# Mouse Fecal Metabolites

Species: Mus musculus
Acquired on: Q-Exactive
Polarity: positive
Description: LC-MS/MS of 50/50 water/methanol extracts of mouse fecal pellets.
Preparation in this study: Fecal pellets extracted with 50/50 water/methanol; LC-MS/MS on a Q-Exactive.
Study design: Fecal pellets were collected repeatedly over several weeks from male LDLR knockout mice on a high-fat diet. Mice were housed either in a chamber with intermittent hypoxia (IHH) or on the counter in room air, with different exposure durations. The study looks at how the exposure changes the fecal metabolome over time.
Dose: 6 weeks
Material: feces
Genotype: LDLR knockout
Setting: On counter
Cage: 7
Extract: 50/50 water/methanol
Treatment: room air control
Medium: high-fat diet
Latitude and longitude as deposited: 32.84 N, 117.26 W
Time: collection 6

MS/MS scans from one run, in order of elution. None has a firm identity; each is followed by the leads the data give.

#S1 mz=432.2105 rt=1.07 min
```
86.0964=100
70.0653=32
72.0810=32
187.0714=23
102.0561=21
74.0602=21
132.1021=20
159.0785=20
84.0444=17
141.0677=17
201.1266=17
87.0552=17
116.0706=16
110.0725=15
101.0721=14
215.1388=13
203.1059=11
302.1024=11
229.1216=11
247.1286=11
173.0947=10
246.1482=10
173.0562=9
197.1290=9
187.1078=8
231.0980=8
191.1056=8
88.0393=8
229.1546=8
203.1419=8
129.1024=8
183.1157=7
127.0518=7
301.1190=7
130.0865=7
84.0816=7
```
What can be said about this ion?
Small ions: 116.0706 C5H10NO2+, 88.0393 C3H6NO2+, 87.0552 C3H7N2O+, 86.0964 C5H12N+, 84.0816 C5H10N+, 84.0444 C4H6NO+, 74.0602 C3H8NO+, 72.0810 C4H10N+, 70.0653 C4H8N+. Often a marker: 86.0964 (leucine or isoleucine immonium), 84.0444 (glutamate or glutamine fragment), 70.0653 (proline immonium); isomers are possible. No confident formula. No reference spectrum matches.

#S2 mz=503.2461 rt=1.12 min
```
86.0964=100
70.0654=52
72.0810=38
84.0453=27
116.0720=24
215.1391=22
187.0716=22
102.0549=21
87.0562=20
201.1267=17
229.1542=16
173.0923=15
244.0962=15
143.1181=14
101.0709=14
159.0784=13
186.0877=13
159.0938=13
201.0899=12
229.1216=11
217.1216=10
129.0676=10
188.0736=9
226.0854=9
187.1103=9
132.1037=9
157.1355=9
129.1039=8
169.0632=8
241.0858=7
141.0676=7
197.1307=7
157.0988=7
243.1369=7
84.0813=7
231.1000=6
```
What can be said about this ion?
Small ions: 102.0549 C4H8NO2+, 101.0709 C4H9N2O+, 87.0562 C3H7N2O+, 86.0964 C5H12N+, 84.0813 C5H10N+, 84.0453 C4H6NO+, 72.0810 C4H10N+, 70.0654 C4H8N+. Often a marker: 86.0964 (leucine or isoleucine immonium), 84.0453 (glutamate or glutamine fragment), 70.0654 (proline immonium); isomers are possible. No confident formula. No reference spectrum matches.

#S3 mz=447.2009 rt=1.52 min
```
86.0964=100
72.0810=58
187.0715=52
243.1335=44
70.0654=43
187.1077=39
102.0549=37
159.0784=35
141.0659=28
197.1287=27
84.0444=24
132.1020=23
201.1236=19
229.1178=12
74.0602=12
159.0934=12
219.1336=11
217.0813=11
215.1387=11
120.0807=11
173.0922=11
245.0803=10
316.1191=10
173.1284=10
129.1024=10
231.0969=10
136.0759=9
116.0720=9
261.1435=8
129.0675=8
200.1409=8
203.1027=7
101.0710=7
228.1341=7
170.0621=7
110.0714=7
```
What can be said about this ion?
Small ions: 120.0807 C8H10N+, 102.0549 C4H8NO2+, 101.0710 C4H9N2O+, 86.0964 C5H12N+, 84.0444 C4H6NO+, 74.0602 C3H8NO+, 72.0810 C4H10N+, 70.0654 C4H8N+. Often a marker: 86.0964 (leucine or isoleucine immonium), 84.0444 (glutamate or glutamine fragment), 70.0654 (proline immonium); isomers are possible. No confident formula. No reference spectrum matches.

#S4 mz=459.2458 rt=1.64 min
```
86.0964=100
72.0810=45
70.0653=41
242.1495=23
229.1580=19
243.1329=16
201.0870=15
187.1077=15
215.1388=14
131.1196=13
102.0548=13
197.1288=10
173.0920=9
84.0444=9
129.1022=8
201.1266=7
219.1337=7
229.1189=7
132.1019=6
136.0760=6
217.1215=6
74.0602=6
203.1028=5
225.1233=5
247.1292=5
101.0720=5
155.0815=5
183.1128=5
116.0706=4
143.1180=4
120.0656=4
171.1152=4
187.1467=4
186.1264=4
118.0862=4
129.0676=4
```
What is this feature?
Small ions: 102.0548 C4H8NO2+, 86.0964 C5H12N+, 84.0444 C4H6NO+, 74.0602 C3H8NO+, 72.0810 C4H10N+, 70.0653 C4H8N+. Often a marker: 86.0964 (leucine or isoleucine immonium), 70.0653 (proline immonium); isomers are possible. No confident formula. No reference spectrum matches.

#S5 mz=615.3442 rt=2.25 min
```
86.0964=100 C5H12N+
70.0654=100 C4H8N+
72.0810=30 C4H10N+
227.1027=27
101.0709=25 C4H9N2O+
199.1078=21 C9H15N2O3+
84.0444=20 C4H6NO+
243.1089=20
215.1389=19 C10H19N2O3+
401.2031=18 C17H29N4O7+
132.0786=16
87.0553=14 C3H7N2O+
120.0822=13
371.1739=12
132.1038=12
136.0758=12 C8H10NO+
201.1236=11 C9H17N2O3+
230.1132=11 C9H16N3O4+
157.1357=11
102.0561=11
226.0860=11 C14H12NO2+
187.1105=10
143.1179=10 C7H15N2O+
173.0921=10 C7H13N2O3+
197.1317=9 C15H17+
129.0661=9 C5H9N2O2+
217.0820=8
171.1128=8 C8H15N2O2+
228.1380=8 C15H18NO+
129.1022=8 C6H13N2O+
229.1548=7 C11H21N2O3+
116.0720=6
185.1287=6 C9H17N2O2+
187.1470=6 C14H19+
200.1396=6 C9H18N3O2+
330.1649=6 C14H24N3O6+
```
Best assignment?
Tentative composition C26H47N8O9+. A better scan would help confirm this.

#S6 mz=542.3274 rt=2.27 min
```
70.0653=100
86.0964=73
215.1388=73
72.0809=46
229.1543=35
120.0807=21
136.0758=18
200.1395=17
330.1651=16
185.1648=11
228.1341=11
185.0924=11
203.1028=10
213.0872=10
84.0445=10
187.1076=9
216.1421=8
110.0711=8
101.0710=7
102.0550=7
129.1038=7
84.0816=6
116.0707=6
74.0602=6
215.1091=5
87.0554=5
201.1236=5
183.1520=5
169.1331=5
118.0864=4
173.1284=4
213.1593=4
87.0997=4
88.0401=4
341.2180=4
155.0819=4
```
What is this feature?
Small ions: 120.0807 C8H10N+, 116.0707 C5H10NO2+, 102.0550 C4H8NO2+, 101.0710 C4H9N2O+, 86.0964 C5H12N+, 84.0816 C5H10N+, 84.0445 C4H6NO+, 74.0602 C3H8NO+, 72.0809 C4H10N+, 70.0653 C4H8N+. Often a marker: 120.0807 (phenylalanine immonium), 86.0964 (leucine or isoleucine immonium), 70.0653 (proline immonium); isomers are possible. No confident formula. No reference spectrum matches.

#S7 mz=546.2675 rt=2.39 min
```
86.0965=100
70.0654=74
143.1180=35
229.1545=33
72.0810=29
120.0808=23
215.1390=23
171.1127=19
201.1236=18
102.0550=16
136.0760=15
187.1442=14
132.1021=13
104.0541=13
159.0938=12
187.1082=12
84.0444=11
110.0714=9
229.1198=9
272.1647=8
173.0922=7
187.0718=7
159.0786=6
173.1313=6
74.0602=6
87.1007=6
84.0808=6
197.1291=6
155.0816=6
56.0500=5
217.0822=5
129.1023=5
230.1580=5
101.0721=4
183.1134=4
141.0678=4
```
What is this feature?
Small ions: 120.0808 C8H10N+, 102.0550 C4H8NO2+, 86.0965 C5H12N+, 84.0808 C5H10N+, 84.0444 C4H6NO+, 74.0602 C3H8NO+, 72.0810 C4H10N+, 70.0654 C4H8N+, 56.0500 C3H6N+. Often a marker: 120.0808 (phenylalanine immonium), 86.0965 (leucine or isoleucine immonium), 70.0654 (proline immonium); isomers are possible. No confident formula. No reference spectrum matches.

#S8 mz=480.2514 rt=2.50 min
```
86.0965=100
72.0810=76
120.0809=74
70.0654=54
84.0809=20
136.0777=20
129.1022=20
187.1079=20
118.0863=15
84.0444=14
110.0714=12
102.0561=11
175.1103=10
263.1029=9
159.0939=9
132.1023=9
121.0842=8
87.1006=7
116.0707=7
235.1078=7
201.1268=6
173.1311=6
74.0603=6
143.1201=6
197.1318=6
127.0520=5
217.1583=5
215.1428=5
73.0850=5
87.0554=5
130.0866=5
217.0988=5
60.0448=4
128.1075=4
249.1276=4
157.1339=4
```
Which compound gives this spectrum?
Small ions: 132.1023 C6H14NO2+, 120.0809 C8H10N+, 118.0863 C5H12NO2+, 116.0707 C5H10NO2+, 86.0965 C5H12N+, 84.0809 C5H10N+, 84.0444 C4H6NO+, 74.0603 C3H8NO+, 72.0810 C4H10N+, 70.0654 C4H8N+. Often a marker: 120.0809 (phenylalanine immonium), 86.0965 (leucine or isoleucine immonium), 84.0809 (lysine or pipecolate immonium); isomers are possible. No confident formula. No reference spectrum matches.
